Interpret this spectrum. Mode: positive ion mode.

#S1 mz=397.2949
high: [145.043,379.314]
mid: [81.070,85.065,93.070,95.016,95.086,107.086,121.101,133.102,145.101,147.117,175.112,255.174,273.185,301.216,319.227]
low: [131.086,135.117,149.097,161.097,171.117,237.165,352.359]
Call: Best ion formula, uncertain: C23H41O5+. Much of the strong signal is not assigned to this ion. Retention time: 11.1 min.

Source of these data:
Instrument: Q Exactive
Method: basic mobile phase
Run type: blank
Study: 2D-DOM I
Tags: DOM, Metabolomics, Non-targted Metabolomics
